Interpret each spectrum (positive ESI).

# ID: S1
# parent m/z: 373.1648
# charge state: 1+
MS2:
215.1062 : 69, 243.1016 : 158 C15H15O3+, 244.1056 : 59, 271.0972 : 105 C16H15O4+, 272.1000 : 45, 273.1124 : 62 C16H17O4+, 285.1489 : 1000 C18H21O3+, 286.1524 : 436
Interpretation: Tentative composition C21H25O6+. Retention 6.3 min.

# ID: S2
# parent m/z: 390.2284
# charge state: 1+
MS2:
57.0704 : 69 C4H9+, 71.0859 : 64 C5H11+, 97.0648 : 98 C6H9O+, 99.0439 : 75 C5H7O2+, 101.0599 : 77 C5H9O2+, 109.0651 : 103 C7H9O+, 113.0600 : 111 C6H9O2+, 123.0808 : 119,
125.1639 : 68, 135.0443 : 192 C8H7O2+, 137.0967 : 91 C9H13O+, 149.0237 : 354 C8H5O3+, 169.0867 : 152 C9H13O3+, 170.0921 : 74, 177.0914 : 1000 C11H13O2+, 178.0963 : 65,
303.1224 : 82 C17H19O5+, 345.1702 : 87 C20H25O5+
Interpretation: Tentative composition C22H32NO5+. Retention 6.3 min.
Possible structures for C22H28O5 [M+NH4]+ (probability): Pyrethrin II, C=CC=CCC1=C(C)C(OC(=O)C2C(C=C(C)C(=O)OC)C2(C)C)CC1=O 0.14; not listed 0.86

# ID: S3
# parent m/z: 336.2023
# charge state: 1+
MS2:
55.0180 : 58 C3H3O+, 55.0549 : 69 C4H7+, 57.0340 : 88 C3H5O+, 59.0497 : 168 C3H7O+, 69.0703 : 97 C5H9+, 73.0652 : 120 C4H9O+, 80.9479 : 79, 81.0704 : 90 C6H9+,
83.0495 : 95 C5H7O+, 83.0861 : 66 C6H11+, 85.0287 : 150 C4H5O2+, 89.0599 : 138 C4H9O2+, 95.0857 : 317 C7H11+, 97.0651 : 867 C6H9O+, 99.0444 : 327 C5H7O2+, 99.0808 : 116 C6H11O+,
101.0601 : 934 C5H9O2+, 107.0861 : 63 C8H11+, 107.9670 : 120, 109.0652 : 375 C7H9O+, 109.1019 : 142 C8H13+, 111.0445 : 190 C6H7O2+, 111.0806 : 76 C7H11O+, 113.0598 : 106 C6H9O2+,
115.0757 : 764 C6H11O2+, 121.1017 : 129 C9H13+, 123.0809 : 1000, 124.0836 : 94, 125.0599 : 276 C7H9O2+, 137.0964 : 101 C9H13O+, 139.0758 : 107 C8H11O2+, 153.0239 : 64,
169.0862 : 296 C9H13O3+, 197.8345 : 65, 319.8163 : 80
Interpretation: C15H30NO7+; most likely C15H26O7 as [M+NH4]+. No structure assigned. Retention 6.3 min.

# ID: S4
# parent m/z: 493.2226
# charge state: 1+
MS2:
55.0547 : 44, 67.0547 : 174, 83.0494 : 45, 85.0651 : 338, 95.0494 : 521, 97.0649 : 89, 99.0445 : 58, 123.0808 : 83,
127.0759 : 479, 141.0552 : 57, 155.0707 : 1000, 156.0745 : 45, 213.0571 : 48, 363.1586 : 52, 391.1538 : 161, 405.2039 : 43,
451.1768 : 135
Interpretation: Mass differences fit C3H6 to 451.1768. Formula candidates: C29H33O7+ (score 0.83, explains 88%). If C29H33O7+: peaks explained: 451.1768 C26H27O7+, 391.1538 C24H23O5+, 363.1586 C23H23O4+, 155.0707 C8H11O3+, 141.0552 C7H9O3+, 127.0759 C7H11O2+, 99.0445 C5H7O2+, 97.0649 C6H9O+, 95.0494 C6H7O+, 85.0651 C5H9O+, 83.0494 C5H7O+, 67.0547 C5H7+, 55.0547 C4H7+. Retention 6.3 min.

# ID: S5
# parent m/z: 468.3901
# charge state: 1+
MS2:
89.0599 : 1000, 133.0864 : 651, 177.1125 : 114, 283.1759 : 68 C12H27O7+
Interpretation: C24H54NO7+; most likely C24H50O7 as [M+NH4]+. No structure assigned. Retention 6.3 min.
Possible structures for C24H50O7 [M+NH4]+ (probability): Hexaethylene glycol monododecyl ether, CCCCCCCCCCCCOCCOCCOCCOCCOCCOCCO 0.15; CCCCCCCCCCC(C)OCCOCCOCCOCCOCCOCCO (in silico) 0.05; CCCCCCCC(CCCC)OCCOCCOCCOCCOCCOCCO 0.04; not listed 0.76

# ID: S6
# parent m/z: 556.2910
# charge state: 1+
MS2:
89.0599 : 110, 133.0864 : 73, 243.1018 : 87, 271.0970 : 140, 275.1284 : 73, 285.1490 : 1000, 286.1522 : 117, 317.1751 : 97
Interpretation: By mass alone: 133.0864 C6H13O3+, 89.0599 C4H9O2+. Retention 6.4 min.

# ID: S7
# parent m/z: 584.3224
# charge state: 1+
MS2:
243.1034 : 81, 271.0969 : 154 C16H15O4+, 275.1284 : 62 C16H19O4+, 285.1489 : 1000 C18H21O3+, 286.1525 : 291, 317.1751 : 109 C19H25O4+, 318.1781 : 55
Interpretation: Tentative composition C33H46NO8+. Retention 6.4 min.

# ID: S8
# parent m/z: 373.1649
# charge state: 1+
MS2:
215.1070 : 64 C14H15O2+, 243.1019 : 167 C15H15O3+, 244.1053 : 50, 271.0964 : 127 C16H15O4+, 272.1008 : 51, 285.1490 : 1000 C18H21O3+, 286.1525 : 454, 287.1579 : 48
Interpretation: Tentative composition C21H25O6+. Retention 6.4 min.

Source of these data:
Source: Homo sapiens
Instrument: Q Exactive
Study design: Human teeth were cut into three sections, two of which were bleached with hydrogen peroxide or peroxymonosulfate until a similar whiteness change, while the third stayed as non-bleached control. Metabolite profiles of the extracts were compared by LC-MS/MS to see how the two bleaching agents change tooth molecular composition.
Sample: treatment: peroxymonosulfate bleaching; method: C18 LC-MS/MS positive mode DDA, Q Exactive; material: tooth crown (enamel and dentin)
Project: phase 3 300 human teeth samples
Tags: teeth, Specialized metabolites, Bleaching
